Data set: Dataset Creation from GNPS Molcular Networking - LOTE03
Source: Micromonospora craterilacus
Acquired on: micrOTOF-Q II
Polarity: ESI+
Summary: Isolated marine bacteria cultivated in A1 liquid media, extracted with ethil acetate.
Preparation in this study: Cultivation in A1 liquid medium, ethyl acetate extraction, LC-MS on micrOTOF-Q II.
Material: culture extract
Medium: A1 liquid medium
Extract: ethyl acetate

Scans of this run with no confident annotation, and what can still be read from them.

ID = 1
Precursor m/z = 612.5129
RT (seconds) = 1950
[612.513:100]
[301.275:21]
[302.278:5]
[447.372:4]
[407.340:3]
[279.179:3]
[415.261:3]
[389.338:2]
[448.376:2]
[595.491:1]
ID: Best ion formula, uncertain: C32H70NO9+. Confidence 0.69.
Annotated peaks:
407.340 C22H47O6+
301.275 C18H37O3+
279.179 C13H27O6+

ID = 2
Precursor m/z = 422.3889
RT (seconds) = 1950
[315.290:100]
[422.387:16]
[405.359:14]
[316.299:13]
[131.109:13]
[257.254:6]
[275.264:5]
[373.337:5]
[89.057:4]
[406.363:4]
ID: Likely formula C23H48O5 ([M+NH4]+, ion C23H52NO5+). Some main peaks are unassigned, so the spectrum may be mixed.

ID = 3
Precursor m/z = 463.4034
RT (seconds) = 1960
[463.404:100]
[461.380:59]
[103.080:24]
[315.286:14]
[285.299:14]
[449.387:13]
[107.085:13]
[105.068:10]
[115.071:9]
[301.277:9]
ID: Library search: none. No formula scored well.

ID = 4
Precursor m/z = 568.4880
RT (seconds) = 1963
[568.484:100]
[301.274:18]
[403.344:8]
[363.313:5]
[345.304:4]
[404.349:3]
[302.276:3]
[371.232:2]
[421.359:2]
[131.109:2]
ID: Likely formula C30H62O8 ([M+NH4]+, ion C30H66NO8+). Confidence 0.83.
Annotated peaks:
568.484 C30H66NO8+ (precursor)
363.313 C20H43O5+
301.274 C18H37O3+

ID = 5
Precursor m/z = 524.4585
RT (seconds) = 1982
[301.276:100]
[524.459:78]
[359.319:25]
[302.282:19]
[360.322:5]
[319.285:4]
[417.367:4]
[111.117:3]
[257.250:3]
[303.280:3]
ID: Best ion formula, uncertain: C28H62NO7+. Some main peaks are unassigned, so the spectrum may be mixed.

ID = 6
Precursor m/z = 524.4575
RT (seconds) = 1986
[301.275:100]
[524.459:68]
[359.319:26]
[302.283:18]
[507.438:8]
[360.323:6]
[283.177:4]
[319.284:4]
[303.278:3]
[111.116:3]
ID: Best ion formula, uncertain: C28H62NO7+. Some main peaks are unassigned, so the spectrum may be mixed.

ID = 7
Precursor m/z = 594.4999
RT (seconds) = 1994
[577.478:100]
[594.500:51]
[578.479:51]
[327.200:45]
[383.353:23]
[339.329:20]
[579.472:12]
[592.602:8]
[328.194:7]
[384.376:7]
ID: Best ion formula, uncertain: C32H68NO8+. This scan alone may not settle the call.

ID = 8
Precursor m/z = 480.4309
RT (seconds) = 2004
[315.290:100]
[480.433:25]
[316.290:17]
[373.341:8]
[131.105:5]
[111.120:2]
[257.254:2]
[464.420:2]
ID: Best ion formula, uncertain: C26H58NO6+. Some main peaks are unassigned, so the spectrum may be mixed.
